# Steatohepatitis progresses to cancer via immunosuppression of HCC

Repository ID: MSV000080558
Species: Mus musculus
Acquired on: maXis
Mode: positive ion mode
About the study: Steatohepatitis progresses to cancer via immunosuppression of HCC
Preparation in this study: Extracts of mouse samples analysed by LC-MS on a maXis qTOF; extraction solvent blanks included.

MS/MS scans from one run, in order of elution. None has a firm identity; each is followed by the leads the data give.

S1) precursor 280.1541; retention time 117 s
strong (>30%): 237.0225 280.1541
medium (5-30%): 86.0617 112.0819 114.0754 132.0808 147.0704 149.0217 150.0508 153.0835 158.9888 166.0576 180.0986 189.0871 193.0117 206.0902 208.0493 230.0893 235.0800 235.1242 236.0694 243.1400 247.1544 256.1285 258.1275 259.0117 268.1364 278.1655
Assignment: Best ion formula, uncertain: C15H22NO4+. This scan alone may not settle the call. Some main peaks are unassigned, so the spectrum may be mixed.

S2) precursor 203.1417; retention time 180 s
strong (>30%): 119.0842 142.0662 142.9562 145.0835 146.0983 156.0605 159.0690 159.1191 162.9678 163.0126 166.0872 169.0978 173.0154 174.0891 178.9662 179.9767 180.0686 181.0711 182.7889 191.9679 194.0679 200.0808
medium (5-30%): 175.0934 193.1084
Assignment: Best ion formula, uncertain: C14H19O+. This scan alone may not settle the call. Some main peaks are unassigned, so the spectrum may be mixed.

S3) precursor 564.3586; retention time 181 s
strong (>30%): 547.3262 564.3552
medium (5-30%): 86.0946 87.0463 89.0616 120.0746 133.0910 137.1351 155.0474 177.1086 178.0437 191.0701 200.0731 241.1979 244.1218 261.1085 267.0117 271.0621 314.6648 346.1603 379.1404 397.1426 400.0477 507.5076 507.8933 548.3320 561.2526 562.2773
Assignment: Best ion formula, uncertain: C24H54NO13+. This scan alone may not settle the call.

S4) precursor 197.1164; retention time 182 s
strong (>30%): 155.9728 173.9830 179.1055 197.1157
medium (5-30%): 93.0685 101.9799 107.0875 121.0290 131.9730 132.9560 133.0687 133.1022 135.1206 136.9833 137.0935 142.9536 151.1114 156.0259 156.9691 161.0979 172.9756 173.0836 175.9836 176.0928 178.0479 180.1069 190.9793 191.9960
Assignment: Best ion formula, uncertain: C11H17O3+. Some main peaks are unassigned, so the spectrum may be mixed.

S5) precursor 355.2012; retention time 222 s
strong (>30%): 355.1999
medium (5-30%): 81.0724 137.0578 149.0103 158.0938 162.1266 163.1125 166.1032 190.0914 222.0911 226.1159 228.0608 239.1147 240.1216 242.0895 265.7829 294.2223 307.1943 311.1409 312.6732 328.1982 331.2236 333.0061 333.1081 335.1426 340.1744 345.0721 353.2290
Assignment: Best ion formula, uncertain: C21H27N2O3+. This scan alone may not settle the call.

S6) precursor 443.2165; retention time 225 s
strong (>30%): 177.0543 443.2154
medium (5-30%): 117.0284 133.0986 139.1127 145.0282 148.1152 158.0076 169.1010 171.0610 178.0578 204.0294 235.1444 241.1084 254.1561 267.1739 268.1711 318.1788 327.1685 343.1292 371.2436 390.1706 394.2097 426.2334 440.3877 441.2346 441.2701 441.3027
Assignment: Best ion formula, uncertain: C24H31N2O6+.
Peaks: 117.0284: C3H5N2O3+; 145.0282: C9H5O2+; 158.0076: C5H4NO5+; 169.1010: C13H13+; 171.0610: C3H11N2O6+; 177.0543: C10H9O3+; 204.0294: C10H6NO4+; 235.1444: C13H19N2O2+; 267.1739: C19H23O+ (C5H8N2O5 lost); 327.1685: C19H23N2O3+ (C5H8O3 lost); 343.1292: C18H19N2O5+ (C6H12O lost); 390.1706: C24H24NO4+ (2 H2O + NH3 lost); 443.2154: precursor

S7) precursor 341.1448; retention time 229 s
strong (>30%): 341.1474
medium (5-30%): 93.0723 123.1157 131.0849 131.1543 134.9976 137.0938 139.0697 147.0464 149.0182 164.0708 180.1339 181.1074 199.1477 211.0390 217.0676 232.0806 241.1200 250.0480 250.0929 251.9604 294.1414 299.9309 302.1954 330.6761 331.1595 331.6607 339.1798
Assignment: Best ion formula, uncertain: C17H22N2NaO4+. Another ion of the same compound would help confirm this.

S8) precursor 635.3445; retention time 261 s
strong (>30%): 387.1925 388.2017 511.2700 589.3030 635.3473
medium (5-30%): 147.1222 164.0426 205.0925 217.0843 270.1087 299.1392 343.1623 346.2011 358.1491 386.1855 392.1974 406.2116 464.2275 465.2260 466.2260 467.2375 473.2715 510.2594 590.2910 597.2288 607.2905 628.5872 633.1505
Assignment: Neutral losses: C2H6O to 589.3030.

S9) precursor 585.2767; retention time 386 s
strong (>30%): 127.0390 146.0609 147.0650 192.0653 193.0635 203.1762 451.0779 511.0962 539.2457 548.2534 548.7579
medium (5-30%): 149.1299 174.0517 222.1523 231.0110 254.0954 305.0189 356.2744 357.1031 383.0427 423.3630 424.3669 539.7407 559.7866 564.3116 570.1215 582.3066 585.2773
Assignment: Low-mass fragments fit 127.0390 C6H7O3+.

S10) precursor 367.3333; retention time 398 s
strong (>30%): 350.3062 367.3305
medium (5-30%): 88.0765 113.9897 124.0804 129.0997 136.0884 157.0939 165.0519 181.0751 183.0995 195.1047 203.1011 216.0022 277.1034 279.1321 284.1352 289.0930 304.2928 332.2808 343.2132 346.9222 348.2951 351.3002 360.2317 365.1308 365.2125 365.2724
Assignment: Best ion formula, uncertain: C22H43N2O2+. This scan alone may not settle the call.

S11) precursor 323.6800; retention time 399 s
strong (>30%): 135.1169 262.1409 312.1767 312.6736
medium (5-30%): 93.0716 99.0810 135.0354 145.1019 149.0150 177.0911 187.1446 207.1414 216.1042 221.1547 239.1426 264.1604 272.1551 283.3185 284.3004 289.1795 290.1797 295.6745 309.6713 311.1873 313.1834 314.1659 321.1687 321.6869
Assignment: Low-mass fragments fit 99.0810 C6H11O+.

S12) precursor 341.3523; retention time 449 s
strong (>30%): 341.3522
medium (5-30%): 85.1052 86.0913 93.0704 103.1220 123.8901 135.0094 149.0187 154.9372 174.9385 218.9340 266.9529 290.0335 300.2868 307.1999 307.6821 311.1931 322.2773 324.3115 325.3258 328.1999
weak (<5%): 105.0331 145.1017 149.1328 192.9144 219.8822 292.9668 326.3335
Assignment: Best ion formula, uncertain: C21H45N2O+. This scan alone may not settle the call.

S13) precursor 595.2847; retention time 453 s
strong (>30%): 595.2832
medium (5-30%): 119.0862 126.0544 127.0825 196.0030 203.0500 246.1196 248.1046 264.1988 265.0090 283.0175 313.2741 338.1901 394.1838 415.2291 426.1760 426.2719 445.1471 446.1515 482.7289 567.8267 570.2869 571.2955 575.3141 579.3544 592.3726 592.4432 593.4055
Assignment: Best ion formula, uncertain: C25H49NaO12P+. Another ion of the same compound would help confirm this.

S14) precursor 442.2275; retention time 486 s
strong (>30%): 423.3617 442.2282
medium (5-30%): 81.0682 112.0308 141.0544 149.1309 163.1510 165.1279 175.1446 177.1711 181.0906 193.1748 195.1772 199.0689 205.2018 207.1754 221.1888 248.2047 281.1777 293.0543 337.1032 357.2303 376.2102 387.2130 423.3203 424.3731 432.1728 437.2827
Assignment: Best ion formula, uncertain: C24H34NaO6+. What was isolated is the M+1 isotope of that ion.

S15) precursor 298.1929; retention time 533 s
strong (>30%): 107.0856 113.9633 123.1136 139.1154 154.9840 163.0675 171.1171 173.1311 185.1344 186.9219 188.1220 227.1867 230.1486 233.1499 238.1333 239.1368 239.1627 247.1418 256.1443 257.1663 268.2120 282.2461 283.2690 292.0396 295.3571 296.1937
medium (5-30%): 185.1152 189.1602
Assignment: Low-mass fragments fit 171.1171 C13H15+, 107.0856 C8H11+.

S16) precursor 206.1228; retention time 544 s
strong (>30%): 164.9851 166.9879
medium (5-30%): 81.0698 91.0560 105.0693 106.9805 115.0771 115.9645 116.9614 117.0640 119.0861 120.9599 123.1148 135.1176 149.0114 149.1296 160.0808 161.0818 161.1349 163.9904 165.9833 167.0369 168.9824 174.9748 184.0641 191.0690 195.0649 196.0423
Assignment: Neutral losses: C2H6O to 160.0808.

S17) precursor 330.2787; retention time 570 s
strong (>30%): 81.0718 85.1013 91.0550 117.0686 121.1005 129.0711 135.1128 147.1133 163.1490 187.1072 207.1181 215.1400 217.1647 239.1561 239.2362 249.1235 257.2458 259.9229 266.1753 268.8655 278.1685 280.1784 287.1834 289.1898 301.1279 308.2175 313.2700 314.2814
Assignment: Low-mass fragments fit 121.1005 C9H13+, 85.1013 C6H13+.

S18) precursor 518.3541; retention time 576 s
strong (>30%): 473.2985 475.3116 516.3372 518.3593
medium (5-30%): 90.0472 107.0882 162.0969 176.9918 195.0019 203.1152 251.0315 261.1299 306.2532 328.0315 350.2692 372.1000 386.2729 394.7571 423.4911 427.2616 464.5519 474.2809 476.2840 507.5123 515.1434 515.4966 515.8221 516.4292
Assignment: Best ion formula, uncertain: C25H54NNaO6P+. Another ion of the same compound would help confirm this.

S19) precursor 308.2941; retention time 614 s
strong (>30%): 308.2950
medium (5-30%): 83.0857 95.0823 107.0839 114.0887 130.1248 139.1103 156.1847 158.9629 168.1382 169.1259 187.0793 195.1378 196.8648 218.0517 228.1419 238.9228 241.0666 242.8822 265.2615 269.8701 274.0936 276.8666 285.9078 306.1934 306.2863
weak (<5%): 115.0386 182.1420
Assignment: Best ion formula, uncertain: C20H38NO+. This scan alone may not settle the call.
